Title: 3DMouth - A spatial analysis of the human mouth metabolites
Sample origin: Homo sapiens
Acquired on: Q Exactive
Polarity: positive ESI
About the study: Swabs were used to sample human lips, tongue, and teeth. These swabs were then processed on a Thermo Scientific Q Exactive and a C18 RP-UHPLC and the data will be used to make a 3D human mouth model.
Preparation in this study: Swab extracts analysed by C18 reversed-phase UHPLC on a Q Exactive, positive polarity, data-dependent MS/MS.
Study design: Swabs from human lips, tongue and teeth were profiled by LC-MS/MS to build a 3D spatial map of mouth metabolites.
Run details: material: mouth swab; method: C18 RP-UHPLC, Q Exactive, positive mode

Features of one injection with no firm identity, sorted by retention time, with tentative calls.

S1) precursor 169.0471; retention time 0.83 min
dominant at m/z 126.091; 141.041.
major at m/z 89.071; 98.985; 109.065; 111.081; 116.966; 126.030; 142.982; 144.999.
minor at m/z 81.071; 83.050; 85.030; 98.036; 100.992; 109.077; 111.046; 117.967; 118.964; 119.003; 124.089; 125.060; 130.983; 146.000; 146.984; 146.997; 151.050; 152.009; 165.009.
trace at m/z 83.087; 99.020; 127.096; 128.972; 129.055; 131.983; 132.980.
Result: Ion formula probably C6H10NaO4+. This scan alone may not settle the call.

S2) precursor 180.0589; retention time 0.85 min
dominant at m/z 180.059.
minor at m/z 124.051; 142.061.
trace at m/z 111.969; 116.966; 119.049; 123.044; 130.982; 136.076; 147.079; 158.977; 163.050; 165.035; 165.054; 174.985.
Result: Unknown.

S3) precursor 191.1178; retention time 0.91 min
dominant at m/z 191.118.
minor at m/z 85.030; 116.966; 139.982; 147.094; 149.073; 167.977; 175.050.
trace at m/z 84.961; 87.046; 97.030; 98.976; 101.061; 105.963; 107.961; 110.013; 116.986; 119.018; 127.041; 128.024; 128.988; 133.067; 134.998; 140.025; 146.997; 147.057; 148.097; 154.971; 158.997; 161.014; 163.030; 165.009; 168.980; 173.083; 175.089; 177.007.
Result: Ion formula probably C11H15N2O+.

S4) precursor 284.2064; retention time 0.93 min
dominant at m/z 89.060 [C4H9O2+ loss of C8H21NO4]; 133.086; 239.149 [C10H23O6+ loss of C2H7N].
major at m/z 152.057 [C4H10NO5+ loss of C8H20O].
minor at m/z 136.063; 177.114; 196.136; 240.156.
trace at m/z 195.125.
Result: Ion formula probably C12H30NO6+.

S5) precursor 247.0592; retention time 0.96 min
dominant at m/z 136.075 [C6H8N4+•]; 247.060 [precursor].
major at m/z 85.029 [C4H5O2+ loss of C5H7KN4].
minor at m/z 86.098; 111.045; 114.093 [C6H12NO+ loss of C3KN3O]; 118.088; 124.088; 219.021; 223.974; 237.912.
trace at m/z 87.001; 98.985 [C2H4KO2+ loss of C7H8N4]; 100.077; 103.040; 115.076 [C6H11O2+ loss of C3HKN4]; 115.096; 118.883; 129.056; 143.004; 143.073; 155.071; 178.056; 224.928; 224.967; 232.074.
Result: Ion formula probably C9H12KN4O2+. Another ion of the same compound would help confirm this.

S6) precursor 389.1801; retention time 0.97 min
dominant at m/z 155.070.
major at m/z 149.023 [C8H5O3+]; 173.081; 389.180 [precursor].
minor at m/z 83.050 [C5H7O+]; 111.044 [C6H7O2+]; 129.055 [C6H9O3+]; 156.073; 217.107 [C10H17O5+ loss of C8H12O4]; 345.154 [C16H25O8+ loss of C2H4O].
trace at m/z 167.033 [C8H7O4+].
Result: Tentatively 1,4,7,14,17-pentaoxacyclotricosane-8,13,18,23-tetrone, O=C1CCCCC(=O)OCCOC(=O)CCCCC(=O)OCCOCCO1 (C18H28O9, [M+H]+).
Chance of each structure for C18H28O9 [M+H]+: 65% 1,4,7,14,17-pentaoxacyclotricosane-8,13,18,23-tetrone, O=C1CCCCC(=O)OCCOC(=O)CCCCC(=O)OCCOCCO1 | 35% something else

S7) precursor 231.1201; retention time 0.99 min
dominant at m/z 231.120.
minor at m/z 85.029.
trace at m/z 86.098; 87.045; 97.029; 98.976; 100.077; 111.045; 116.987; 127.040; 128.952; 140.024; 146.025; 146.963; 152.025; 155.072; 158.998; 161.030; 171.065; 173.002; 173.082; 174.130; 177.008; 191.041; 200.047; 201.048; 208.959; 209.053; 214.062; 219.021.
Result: Unassigned.

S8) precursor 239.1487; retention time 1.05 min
dominant at m/z 89.060 [C4H9O2+ loss of C6H14O4].
major at m/z 133.086.
minor at m/z 84.961; 85.029 [C4H5O2+ loss of C6H18O4]; 87.045; 88.077; 90.064; 149.073; 171.924; 185.904; 188.928; 194.946; 200.047; 203.915; 215.915; 216.058; 217.962.
trace at m/z 114.093; 177.115; 233.925; 239.151 [precursor].
Result: Tentatively pentaethylene glycol, OCCOCCOCCOCCOCCO (C10H22O6, [M+H]+). Class: Organooxygen compounds.
Chance of each structure for C10H22O6 [M+H]+: 52% pentaethylene glycol, OCCOCCOCCOCCOCCO | 48% something else

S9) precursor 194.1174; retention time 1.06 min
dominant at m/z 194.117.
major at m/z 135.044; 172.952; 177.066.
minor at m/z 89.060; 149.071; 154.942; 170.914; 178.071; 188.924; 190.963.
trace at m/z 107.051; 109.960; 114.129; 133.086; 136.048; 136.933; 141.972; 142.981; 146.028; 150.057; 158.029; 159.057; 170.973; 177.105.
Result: Composition C11H16NO2+; not identified further.

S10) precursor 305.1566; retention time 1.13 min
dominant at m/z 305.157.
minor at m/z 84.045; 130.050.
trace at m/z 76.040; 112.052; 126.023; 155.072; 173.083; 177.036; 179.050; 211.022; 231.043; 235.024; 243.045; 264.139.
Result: Ion formula probably C12H26NaO7+. This scan alone may not settle the call.

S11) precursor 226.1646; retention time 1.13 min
dominant at m/z 103.076 [C5H11O2+ from *CCOCCOC].
major at m/z 89.060 [C4H9O2+ loss of C5H15NO3]; 133.086; 209.138 [C9H21O5+ loss of NH3].
minor at m/z 104.080; 147.101 [C7H15O3+ from *CCOCCOCCOC]; 172.952; 203.941; 210.142.
trace at m/z 165.114; 177.115.
Result: [M+NH4]+ of C9H20O5, probably COCCOCCOCCOCCO.
Chance of each structure for C9H20O5 [M+NH4]+: 81% COCCOCCOCCOCCO | 19% something else

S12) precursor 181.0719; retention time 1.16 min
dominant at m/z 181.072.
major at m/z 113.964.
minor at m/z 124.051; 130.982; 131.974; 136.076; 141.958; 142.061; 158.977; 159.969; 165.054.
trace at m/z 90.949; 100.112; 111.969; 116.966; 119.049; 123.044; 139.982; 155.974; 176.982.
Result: Composition C7H9N4O2+; not identified further.

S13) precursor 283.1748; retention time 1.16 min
dominant at m/z 89.060 [C4H9O2+ from *CCOCCO].
major at m/z 133.086.
minor at m/z 90.064; 116.109; 152.057; 173.998; 177.112 [C8H17O4+ from *CCOCCOCCOCCO]; 239.152; 262.013; 283.179 [precursor].
Result: [M+H]+ of C12H26O7, probably Hexaethylene glycol, OCCOCCOCCOCCOCCOCCO. Class: Organooxygen compounds.
Chance of each structure for C12H26O7 [M+H]+: 81% Hexaethylene glycol, OCCOCCOCCOCCOCCOCCO | 19% something else

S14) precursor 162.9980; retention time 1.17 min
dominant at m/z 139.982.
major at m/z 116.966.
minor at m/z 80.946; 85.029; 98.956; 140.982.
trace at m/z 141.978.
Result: Likely inorganic or metal-containing ion.

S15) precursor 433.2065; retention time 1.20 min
dominant at m/z 155.070.
major at m/z 433.206 [precursor].
minor at m/z 83.050 [C5H7O+]; 111.044 [C6H7O2+]; 156.073; 173.081; 217.107 [C10H17O5+]; 389.180 [C18H29O9+ loss of C2H4O].
trace at m/z 127.075 [C7H11O2+]; 129.055 [C6H9O3+].
Result: Tentatively 1,4,7,14,17,20-hexaoxacyclohexacosane-8,13,21,26-tetrone, O=C1CCCCC(=O)OCCOCCOC(=O)CCCCC(=O)OCCOCCO1 (C20H32O10, [M+H]+).
Chance of each structure for C20H32O10 [M+H]+: 67% 1,4,7,14,17,20-hexaoxacyclohexacosane-8,13,21,26-tetrone, O=C1CCCCC(=O)OCCOCCOC(=O)CCCCC(=O)OCCOCCO1 | 33% something else

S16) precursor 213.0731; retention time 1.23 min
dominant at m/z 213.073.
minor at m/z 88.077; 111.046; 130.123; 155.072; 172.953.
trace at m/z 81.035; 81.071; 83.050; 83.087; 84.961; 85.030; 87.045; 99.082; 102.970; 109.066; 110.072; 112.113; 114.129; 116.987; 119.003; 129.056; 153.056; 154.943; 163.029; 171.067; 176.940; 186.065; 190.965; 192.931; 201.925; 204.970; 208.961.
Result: Ion formula probably C8H14NaO5+. This scan alone may not settle the call.
